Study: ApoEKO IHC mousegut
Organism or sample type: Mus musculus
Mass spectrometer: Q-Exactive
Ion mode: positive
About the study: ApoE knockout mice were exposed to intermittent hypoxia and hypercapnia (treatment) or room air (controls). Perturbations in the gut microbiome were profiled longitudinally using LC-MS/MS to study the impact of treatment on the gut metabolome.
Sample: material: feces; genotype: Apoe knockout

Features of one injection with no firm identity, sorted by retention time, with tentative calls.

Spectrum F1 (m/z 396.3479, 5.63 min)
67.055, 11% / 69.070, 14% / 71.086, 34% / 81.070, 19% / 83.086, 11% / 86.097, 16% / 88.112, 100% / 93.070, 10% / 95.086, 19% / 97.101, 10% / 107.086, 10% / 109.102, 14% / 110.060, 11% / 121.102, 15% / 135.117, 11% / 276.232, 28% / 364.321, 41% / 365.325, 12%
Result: C24H46NO3+; most likely C24H45NO3 as [M+H]+. No structure assigned.
Peaks:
  m/z 364.321 C23H42NO2+
  m/z 135.117 C10H15+
  m/z 121.102 C9H13+
  m/z 110.060 C6H8NO+
  m/z 109.102 C8H13+
  m/z 107.086 C8H11+
  m/z 97.101 C7H13+
  m/z 95.086 C7H11+
  m/z 93.070 C7H9+
  m/z 88.112 C5H14N+
  m/z 86.097 C5H12N+
  m/z 83.086 C6H11+
  m/z 81.070 C6H9+
  m/z 71.086 C5H11+
  m/z 69.070 C5H9+
  m/z 67.055 C5H7+

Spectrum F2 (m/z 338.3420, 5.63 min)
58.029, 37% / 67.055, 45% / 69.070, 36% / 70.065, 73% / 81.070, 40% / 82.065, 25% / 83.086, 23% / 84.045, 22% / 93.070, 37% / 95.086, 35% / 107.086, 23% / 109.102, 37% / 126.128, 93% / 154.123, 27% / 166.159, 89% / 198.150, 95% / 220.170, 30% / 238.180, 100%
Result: C22H44NO+; most likely C22H43NO as [M+H]+. No structure assigned.
Peaks:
  m/z 166.159 C11H20N+
  m/z 154.123 C9H16NO+
  m/z 126.128 C8H16N+
  m/z 109.102 C8H13+
  m/z 107.086 C8H11+
  m/z 95.086 C7H11+
  m/z 93.070 C7H9+
  m/z 84.045 C4H6NO+
  m/z 83.086 C6H11+
  m/z 82.065 C5H8N+
  m/z 81.070 C6H9+
  m/z 70.065 C4H8N+
  m/z 69.070 C5H9+
  m/z 67.055 C5H7+
  m/z 58.029 C2H4NO+

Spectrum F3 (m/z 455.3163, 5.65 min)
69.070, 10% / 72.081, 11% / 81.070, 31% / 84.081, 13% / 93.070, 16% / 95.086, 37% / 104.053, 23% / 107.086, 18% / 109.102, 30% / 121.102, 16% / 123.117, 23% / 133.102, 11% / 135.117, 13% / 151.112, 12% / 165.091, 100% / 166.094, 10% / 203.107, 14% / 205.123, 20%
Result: Fragments with one fitting formula: 151.112 C10H15O+, 135.117 C10H15+, 133.102 C10H13+, 123.117 C9H15+, 121.102 C9H13+, 109.102 C8H13+, 107.086 C8H11+, 95.086 C7H11+, 93.070 C7H9+, 84.081 C5H10N+, 81.070 C6H9+, 72.081 C4H10N+, 69.070 C5H9+.

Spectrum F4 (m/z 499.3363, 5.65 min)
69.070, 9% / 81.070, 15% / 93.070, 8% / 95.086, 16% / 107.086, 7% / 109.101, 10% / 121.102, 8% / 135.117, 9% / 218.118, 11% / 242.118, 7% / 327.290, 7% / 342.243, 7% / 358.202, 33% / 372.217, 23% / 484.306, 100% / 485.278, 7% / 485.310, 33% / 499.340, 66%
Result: Fragments with one fitting formula: 135.117 C10H15+, 121.102 C9H13+, 109.101 C8H13+, 107.086 C8H11+, 95.086 C7H11+, 93.070 C7H9+, 81.070 C6H9+, 69.070 C5H9+.

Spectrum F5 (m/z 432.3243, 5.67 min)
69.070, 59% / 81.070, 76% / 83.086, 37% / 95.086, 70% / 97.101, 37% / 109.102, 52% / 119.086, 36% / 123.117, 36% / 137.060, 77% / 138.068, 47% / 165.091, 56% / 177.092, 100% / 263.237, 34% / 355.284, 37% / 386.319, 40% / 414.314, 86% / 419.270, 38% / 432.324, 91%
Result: Candidate ion formulas, none certain: C23H47NO4P+ (96% of fragment height). The first would be C23H46NO4P as [M+H]+. If C23H47NO4P+: fragments: 414.314 C23H45NO3P+, 263.237 C18H31O+, 123.117 C9H15+, 119.086 C9H11+, 109.102 C8H13+, 97.101 C7H13+, 95.086 C7H11+, 83.086 C6H11+, 81.070 C6H9+, 69.070 C5H9+. Precursor loses H2O to 414.314, CH2O2 to 386.319.

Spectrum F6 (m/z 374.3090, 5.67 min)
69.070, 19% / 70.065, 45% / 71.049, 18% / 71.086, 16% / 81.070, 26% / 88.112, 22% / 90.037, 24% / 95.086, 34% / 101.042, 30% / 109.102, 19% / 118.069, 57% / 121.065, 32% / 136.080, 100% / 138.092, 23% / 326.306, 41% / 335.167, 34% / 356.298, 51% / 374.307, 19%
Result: Candidate ion formulas, none certain: C21H44NO2S+ (95% of fragment height). The first would be C21H43NO2S as [M+H]+. If C21H44NO2S+: main product ions: 356.298 C21H42NOS+, 326.306 C20H40NO2+, 138.092 C8H12NO+, 136.080 C5H14NOS+, 121.065 C8H9O+, 118.069 C5H12NS+, 109.102 C8H13+, 101.042 C5H9S+, 95.086 C7H11+, 90.037 C3H8NS+, 88.112 C5H14N+, 81.070 C6H9+, 71.086 C5H11+, 71.049 C4H7O+, 70.065 C4H8N+, 69.070 C5H9+. Precursor loses H2O to 356.298, CH4S to 326.306.

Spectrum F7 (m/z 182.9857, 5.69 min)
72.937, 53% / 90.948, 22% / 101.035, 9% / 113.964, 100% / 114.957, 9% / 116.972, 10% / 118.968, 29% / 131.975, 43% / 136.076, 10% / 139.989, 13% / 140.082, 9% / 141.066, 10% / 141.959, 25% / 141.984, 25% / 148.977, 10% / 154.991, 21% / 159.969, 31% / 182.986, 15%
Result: Likely inorganic or metal-containing ion.

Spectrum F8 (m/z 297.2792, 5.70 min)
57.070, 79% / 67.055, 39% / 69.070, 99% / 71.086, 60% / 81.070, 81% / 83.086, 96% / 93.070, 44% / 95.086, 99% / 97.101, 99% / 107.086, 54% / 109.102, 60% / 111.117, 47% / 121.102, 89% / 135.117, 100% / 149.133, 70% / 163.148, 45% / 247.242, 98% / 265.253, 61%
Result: A weak lead: FA 18:1 methyl ester, C19H36O2, [M+H]+.
Peaks:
  m/z 265.253 C18H33O+
  m/z 247.242 C18H31+
  m/z 163.148 C12H19+
  m/z 149.133 C11H17+
  m/z 135.117 C10H15+
  m/z 121.102 C9H13+
  m/z 111.117 C8H15+
  m/z 109.102 C8H13+
  m/z 107.086 C8H11+
  m/z 97.101 C7H13+
  m/z 95.086 C7H11+
  m/z 93.070 C7H9+
  m/z 83.086 C6H11+
  m/z 81.070 C6H9+
  m/z 71.086 C5H11+
  m/z 69.070 C5H9+
  m/z 67.055 C5H7+
  m/z 57.070 C4H9+

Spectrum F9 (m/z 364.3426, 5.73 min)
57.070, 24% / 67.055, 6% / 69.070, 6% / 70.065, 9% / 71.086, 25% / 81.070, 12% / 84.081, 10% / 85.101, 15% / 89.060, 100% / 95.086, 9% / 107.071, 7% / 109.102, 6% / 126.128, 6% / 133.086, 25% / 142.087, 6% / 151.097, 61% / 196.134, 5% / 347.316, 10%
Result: [M+NH4]+ of C20H42O4; a weak lead is 2-[2-(2-tetradecoxyethoxy)ethoxy]ethanol, CCCCCCCCCCCCCCOCCOCCOCCO or something close to it.
Ranked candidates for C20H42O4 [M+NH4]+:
  2-[2-(2-tetradecoxyethoxy)ethoxy]ethanol, CCCCCCCCCCCCCCOCCOCCOCCO (0.60)
  not listed (0.40)
Peaks:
  m/z 347.316 C20H43O4+
  m/z 151.097 C6H15O4+
  m/z 109.102 C8H13+
  m/z 107.071 C4H11O3+
  m/z 95.086 C7H11+
  m/z 85.101 C6H13+
  m/z 81.070 C6H9+
  m/z 71.086 C5H11+
  m/z 69.070 C5H9+
  m/z 67.055 C5H7+
  m/z 57.070 C4H9+

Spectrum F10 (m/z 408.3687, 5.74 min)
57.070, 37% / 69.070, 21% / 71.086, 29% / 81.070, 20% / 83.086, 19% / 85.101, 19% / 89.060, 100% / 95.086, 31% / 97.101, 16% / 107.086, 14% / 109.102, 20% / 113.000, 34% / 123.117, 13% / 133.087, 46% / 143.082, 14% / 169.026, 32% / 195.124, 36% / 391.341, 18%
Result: [M+NH4]+ of C22H46O5; a weak lead is 2-[2-[2-(2-tetradecoxyethoxy)ethoxy]ethoxy]ethanol, CCCCCCCCCCCCCCOCCOCCOCCOCCO or something close to it. Class: Organooxygen compounds. This scan alone may not settle the call.
Ranked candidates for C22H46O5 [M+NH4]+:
  2-[2-[2-(2-tetradecoxyethoxy)ethoxy]ethoxy]ethanol, CCCCCCCCCCCCCCOCCOCCOCCOCCO (0.63)
  not listed (0.37)
Peaks:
  m/z 195.124 C8H19O5+
  m/z 123.117 C9H15+
  m/z 109.102 C8H13+
  m/z 107.086 C8H11+
  m/z 97.101 C7H13+
  m/z 95.086 C7H11+
  m/z 85.101 C6H13+
  m/z 83.086 C6H11+
  m/z 81.070 C6H9+
  m/z 71.086 C5H11+
  m/z 69.070 C5H9+
  m/z 57.070 C4H9+

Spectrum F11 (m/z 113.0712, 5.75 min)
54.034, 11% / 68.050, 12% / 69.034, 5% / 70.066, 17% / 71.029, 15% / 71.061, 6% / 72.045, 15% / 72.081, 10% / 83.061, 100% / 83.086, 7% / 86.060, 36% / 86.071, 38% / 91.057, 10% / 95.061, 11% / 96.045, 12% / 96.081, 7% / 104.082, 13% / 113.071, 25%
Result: C5H9N2O+; most likely C5H8N2O as [M+H]+. No structure assigned.
Peaks:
  m/z 113.071 C5H9N2O+ (precursor)
  m/z 96.045 C5H6NO+
  m/z 95.061 C5H7N2+
  m/z 86.060 C4H8NO+
  m/z 83.061 C4H7N2+
  m/z 72.045 C3H6NO+
  m/z 71.061 C3H7N2+
  m/z 70.066 C4H8N+
  m/z 69.034 C4H5O+
  m/z 68.050 C4H6N+
  m/z 54.034 C3H4N+

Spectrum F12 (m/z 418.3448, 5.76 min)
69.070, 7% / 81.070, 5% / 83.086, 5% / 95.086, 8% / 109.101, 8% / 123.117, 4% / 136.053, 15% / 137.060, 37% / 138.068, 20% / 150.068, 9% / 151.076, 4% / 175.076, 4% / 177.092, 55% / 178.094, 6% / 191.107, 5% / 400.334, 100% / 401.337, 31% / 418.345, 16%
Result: Candidate ion formulas, none certain: C24H49ClNO2+ (88% of fragment height); C25H44N3O2+ (88% of fragment height). Precursor loses H2O to 400.334. Fragments with one fitting formula: 137.060 C8H9O2+, 109.101 C8H13+, 95.086 C7H11+, 81.070 C6H9+, 69.070 C5H9+.

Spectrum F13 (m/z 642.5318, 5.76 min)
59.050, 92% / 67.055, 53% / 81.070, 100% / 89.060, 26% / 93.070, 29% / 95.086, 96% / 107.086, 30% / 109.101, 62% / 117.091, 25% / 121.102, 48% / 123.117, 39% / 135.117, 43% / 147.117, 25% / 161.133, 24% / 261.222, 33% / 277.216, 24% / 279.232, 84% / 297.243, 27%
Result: Tentative composition C37H72NO7+.
Peaks:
  m/z 297.243 C18H33O3+
  m/z 279.232 C18H31O2+
  m/z 277.216 C18H29O2+
  m/z 261.222 C18H29O+
  m/z 161.133 C12H17+
  m/z 147.117 C11H15+
  m/z 135.117 C10H15+
  m/z 123.117 C9H15+
  m/z 121.102 C9H13+
  m/z 117.091 C6H13O2+
  m/z 109.101 C8H13+
  m/z 107.086 C8H11+
  m/z 95.086 C7H11+
  m/z 93.070 C7H9+
  m/z 81.070 C6H9+
  m/z 67.055 C5H7+
  m/z 59.050 C3H7O+

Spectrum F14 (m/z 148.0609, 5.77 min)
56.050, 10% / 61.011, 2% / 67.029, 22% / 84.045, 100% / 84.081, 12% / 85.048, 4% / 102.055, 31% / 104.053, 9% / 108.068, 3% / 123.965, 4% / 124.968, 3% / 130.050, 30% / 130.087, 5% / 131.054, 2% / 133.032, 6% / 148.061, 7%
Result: [M+H]+ of C5H9NO4; best candidate, uncertain: glutamic acid, NC(CCC(=O)O)C(=O)O. Class: Carboxylic acids and derivatives.
Ranked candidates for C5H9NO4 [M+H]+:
  glutamic acid, NC(CCC(=O)O)C(=O)O (0.54)
  not listed (0.46)
Peaks:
  m/z 148.061 C5H10NO4+ (precursor)
  m/z 130.050 C5H8NO3+
  m/z 102.055 C4H8NO2+
  m/z 84.045 C4H6NO+
  m/z 56.050 C3H6N+

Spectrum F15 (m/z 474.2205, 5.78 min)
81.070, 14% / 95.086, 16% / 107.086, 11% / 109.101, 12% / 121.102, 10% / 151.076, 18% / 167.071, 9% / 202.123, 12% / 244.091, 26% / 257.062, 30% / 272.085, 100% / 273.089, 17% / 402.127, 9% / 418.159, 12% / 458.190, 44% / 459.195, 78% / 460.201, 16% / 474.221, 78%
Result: Precursor loses C4H8 to 418.159. Fragments with one fitting formula: 121.102 C9H13+, 109.101 C8H13+, 107.086 C8H11+, 95.086 C7H11+, 81.070 C6H9+.
